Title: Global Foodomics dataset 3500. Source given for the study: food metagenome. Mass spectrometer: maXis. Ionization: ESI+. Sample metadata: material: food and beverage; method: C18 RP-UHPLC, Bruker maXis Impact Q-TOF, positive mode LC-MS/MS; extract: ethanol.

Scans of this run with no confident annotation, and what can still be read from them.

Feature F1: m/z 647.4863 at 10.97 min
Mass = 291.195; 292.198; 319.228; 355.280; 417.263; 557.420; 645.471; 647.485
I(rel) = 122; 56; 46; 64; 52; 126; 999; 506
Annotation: Ion formula probably C37H68NaO7+. A better scan would help confirm this.

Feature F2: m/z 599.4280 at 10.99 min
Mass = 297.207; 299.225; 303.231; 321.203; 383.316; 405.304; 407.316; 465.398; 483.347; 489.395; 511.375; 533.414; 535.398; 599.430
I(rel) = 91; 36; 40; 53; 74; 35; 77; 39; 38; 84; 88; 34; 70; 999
label = C17H29O4+; -; -; -; C23H43O4+; -; C25H43O4+ loss of C10H17NaO2; -; -; C31H53O4+ loss of C4H7NaO2; -; -; C30H56NaO6+ loss of C5H4; precursor
Annotation: Ion formula probably C35H60NaO6+.

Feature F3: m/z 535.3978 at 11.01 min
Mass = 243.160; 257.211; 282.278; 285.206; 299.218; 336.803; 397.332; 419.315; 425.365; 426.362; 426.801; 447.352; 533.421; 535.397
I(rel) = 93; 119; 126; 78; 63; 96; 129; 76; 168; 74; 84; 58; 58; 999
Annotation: The ion is C30H56NaO6+. A better scan would help confirm this.

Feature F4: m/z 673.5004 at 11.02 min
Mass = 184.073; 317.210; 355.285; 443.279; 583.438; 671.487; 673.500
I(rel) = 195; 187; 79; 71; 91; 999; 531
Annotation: Ion formula probably C39H70NaO7+. A better scan would help confirm this.

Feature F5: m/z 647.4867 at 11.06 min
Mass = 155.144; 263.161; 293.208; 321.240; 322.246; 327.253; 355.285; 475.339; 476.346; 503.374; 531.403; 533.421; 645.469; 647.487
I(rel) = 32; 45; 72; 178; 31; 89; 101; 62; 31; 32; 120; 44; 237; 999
label = C10H19O+; -; -; C18H34NaO3+; -; C19H35O4+; C21H39O4+; C27H48NaO5+ loss of C10H20O2; -; -; C31H56NaO5+ loss of C6H12O2; C33H57O5+ loss of C4H11NaO2; -; precursor
Annotation: Ion formula probably C37H68NaO7+. A better scan would help confirm this.

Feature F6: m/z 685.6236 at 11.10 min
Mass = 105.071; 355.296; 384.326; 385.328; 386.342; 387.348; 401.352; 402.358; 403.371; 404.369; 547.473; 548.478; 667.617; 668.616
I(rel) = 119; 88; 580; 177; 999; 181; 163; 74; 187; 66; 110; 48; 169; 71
label = -; C20H39N2O3+; C26H42NO+; -; C26H44NO+; -; C26H45N2O+; -; -; -; -; -; C44H79N2O2+ loss of H2O; -
Annotation: Ion formula probably C44H81N2O3+.
Chance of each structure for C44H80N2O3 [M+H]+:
  CCCCCCCCCCCCCCCCCC(=O)NCc1cccc(CNC(=O)CCCCCCCCCCC(O)CCCCCC)c1 (26%)
  not listed (74%)

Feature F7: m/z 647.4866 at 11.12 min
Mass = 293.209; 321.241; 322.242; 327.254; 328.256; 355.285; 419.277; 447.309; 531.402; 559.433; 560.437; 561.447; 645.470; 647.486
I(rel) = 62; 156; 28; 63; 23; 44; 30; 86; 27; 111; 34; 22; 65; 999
label = C16H30NaO3+; C18H34NaO3+; -; C19H35O4+; -; C21H39O4+; C23H40NaO5+; C25H44NaO5+; C31H56NaO5+ loss of C6H12O2; C33H60NaO5+ loss of C4H8O2; -; -; -; precursor
Annotation: Ion formula probably C37H68NaO7+.

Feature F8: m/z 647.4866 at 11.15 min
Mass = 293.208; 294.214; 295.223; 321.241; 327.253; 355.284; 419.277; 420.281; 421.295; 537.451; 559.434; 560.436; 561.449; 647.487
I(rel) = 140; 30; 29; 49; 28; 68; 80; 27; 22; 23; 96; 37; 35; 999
label = C16H30NaO3+; -; -; C18H34NaO3+; C19H35O4+; -; C23H40NaO5+; -; -; -; C33H60NaO5+ loss of C4H8O2; -; C33H62NaO5+ loss of C4H6O2; precursor
Annotation: Ion formula probably C37H68NaO7+.

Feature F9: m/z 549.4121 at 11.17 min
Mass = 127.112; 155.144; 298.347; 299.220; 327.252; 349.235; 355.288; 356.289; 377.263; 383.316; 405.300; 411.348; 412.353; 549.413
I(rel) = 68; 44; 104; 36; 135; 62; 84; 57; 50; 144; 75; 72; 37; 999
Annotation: The ion is C31H58NaO6+. A better scan would help confirm this.

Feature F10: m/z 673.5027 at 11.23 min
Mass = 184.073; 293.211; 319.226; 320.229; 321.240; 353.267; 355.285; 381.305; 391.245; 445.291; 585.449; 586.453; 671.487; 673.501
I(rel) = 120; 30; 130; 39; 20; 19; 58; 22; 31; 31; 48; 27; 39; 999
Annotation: No confident formula. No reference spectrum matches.

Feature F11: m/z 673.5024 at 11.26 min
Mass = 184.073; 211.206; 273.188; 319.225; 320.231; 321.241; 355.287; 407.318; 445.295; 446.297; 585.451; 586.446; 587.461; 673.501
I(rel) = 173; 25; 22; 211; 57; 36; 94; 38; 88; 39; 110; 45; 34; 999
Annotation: No confident formula. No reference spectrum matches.

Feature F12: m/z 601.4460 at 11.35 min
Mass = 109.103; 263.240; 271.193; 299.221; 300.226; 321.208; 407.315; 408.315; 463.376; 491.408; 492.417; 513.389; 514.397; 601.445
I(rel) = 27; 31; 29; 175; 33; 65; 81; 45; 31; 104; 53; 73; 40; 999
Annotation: The ion is C35H62NaO6+.

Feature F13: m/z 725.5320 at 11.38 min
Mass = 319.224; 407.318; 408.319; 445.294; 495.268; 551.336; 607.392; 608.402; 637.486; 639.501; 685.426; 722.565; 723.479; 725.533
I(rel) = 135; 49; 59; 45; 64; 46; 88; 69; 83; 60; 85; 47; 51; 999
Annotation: Ion formula probably C43H74NaO7+. A better scan would help confirm this.

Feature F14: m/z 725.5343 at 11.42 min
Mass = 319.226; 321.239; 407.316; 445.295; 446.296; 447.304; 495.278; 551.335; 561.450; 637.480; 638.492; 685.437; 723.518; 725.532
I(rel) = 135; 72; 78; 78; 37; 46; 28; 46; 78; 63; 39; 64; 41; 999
label = C20H31O3+; -; C25H43O4+; C27H41O5+; -; -; -; -; C33H62NaO5+ loss of C10H12O2; C39H66NaO5+ loss of C4H8O2; C41H66O5+•; -; -; precursor
Annotation: Ion formula probably C43H74NaO7+. A better scan would help confirm this.

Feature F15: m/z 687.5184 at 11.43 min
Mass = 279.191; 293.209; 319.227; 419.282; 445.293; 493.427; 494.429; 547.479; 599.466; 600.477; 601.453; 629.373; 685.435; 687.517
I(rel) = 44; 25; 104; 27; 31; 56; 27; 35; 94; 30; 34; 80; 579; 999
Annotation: Ion formula probably C40H72NaO7+. A better scan would help confirm this.

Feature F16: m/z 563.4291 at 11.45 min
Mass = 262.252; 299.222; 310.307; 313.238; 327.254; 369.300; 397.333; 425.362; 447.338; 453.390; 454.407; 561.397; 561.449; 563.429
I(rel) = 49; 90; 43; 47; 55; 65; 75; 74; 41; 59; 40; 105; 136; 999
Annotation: The ion is C32H60NaO6+. A better scan would help confirm this.

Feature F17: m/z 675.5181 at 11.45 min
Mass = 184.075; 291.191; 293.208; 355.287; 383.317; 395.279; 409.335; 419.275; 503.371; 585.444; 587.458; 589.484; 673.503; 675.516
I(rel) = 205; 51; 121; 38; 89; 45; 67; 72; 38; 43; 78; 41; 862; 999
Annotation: Ion formula probably C39H72NaO7+. This ion alone may not settle the call.

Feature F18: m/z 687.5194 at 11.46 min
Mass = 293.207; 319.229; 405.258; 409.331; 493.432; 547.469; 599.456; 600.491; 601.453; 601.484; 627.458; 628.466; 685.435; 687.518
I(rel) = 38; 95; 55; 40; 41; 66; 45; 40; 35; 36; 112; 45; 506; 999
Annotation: Ion formula probably C40H72NaO7+. A better scan would help confirm this.

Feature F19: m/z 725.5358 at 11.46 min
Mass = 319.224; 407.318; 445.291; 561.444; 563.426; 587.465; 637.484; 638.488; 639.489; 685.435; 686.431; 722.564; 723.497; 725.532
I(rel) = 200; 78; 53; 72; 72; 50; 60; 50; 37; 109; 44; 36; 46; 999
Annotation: Ion formula probably C43H74NaO7+. A better scan would help confirm this.

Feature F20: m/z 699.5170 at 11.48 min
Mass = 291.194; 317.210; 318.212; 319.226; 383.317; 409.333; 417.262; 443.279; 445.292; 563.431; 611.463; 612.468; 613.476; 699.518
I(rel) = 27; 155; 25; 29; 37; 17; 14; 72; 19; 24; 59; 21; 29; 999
label = C16H28NaO3+; C18H30NaO3+; -; C18H32NaO3+; C23H43O4+; C25H45O4+; C23H38NaO5+; C25H40NaO5+; C25H42NaO5+; -; -; -; -; precursor
Annotation: Ion formula probably C41H72NaO7+.

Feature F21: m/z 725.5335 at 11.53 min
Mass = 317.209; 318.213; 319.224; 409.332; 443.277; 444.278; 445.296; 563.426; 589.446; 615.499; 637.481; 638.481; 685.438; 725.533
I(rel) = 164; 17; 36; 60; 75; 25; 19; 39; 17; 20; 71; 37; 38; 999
label = C18H30NaO3+; -; -; C25H45O4+; C25H40NaO5+; -; C27H41O5+; -; -; -; C39H66NaO5+ loss of C4H8O2; -; -; precursor
Annotation: Likely formula C43H74O7 ([M+Na]+, ion C43H74NaO7+).

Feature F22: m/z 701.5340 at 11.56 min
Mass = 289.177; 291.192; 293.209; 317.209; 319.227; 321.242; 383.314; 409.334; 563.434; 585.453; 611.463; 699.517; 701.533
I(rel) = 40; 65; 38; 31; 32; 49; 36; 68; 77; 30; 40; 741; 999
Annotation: Ion formula probably C41H74NaO7+. A better scan would help confirm this.

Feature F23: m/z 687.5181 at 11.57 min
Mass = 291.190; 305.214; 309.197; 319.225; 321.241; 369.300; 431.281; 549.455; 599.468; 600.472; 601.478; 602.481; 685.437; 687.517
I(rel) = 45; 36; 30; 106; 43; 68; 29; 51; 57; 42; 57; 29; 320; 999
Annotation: Ion formula probably C40H72NaO7+. A better scan would help confirm this.

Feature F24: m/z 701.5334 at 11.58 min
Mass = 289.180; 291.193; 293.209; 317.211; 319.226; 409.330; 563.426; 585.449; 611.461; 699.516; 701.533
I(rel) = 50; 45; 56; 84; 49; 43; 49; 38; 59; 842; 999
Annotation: Ion formula probably C41H74NaO7+. A better scan would help confirm this.

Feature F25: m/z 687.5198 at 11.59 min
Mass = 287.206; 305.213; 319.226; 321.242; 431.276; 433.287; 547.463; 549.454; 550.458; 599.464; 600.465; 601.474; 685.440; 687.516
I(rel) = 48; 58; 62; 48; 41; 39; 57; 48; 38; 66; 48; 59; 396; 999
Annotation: Ion formula probably C40H72NaO7+. A better scan would help confirm this.

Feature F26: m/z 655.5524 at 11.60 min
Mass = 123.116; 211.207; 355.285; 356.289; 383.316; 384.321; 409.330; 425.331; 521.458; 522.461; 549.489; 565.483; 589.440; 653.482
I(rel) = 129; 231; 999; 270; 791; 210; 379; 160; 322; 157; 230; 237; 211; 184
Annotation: No confident formula. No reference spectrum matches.

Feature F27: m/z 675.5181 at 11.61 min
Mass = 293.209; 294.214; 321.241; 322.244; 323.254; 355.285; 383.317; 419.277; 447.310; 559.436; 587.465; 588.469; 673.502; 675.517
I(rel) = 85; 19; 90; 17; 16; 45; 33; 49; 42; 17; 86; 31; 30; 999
label = C16H30NaO3+; -; C18H34NaO3+; -; -; C21H39O4+; C23H43O4+; C23H40NaO5+; C25H44NaO5+; C33H60NaO5+ loss of C6H12O2; C35H64NaO5+ loss of C4H8O2; -; -; precursor
Annotation: Ion formula probably C39H72NaO7+.

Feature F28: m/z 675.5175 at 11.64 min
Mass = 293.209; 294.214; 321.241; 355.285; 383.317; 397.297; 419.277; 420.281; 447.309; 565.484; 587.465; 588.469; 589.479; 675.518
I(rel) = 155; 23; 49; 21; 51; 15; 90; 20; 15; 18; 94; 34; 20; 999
label = C16H30NaO3+; -; C18H34NaO3+; C21H39O4+; C23H43O4+; C23H41O5+; C23H40NaO5+; -; C25H44NaO5+; C35H65O5+ loss of C4H7NaO2; C35H64NaO5+ loss of C4H8O2; -; -; precursor
Annotation: Ion formula probably C39H72NaO7+.

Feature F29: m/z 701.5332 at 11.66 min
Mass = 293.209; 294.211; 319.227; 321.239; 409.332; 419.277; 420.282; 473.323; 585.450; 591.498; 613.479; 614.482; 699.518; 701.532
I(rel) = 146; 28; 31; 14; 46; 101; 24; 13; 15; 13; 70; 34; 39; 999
label = C16H30NaO3+; -; C20H31O3+; -; C25H45O4+; C23H40NaO5+; -; -; C35H62NaO5+ loss of C6H12O2; -; -; -; -; precursor
Annotation: Ion formula probably C41H74NaO7+.
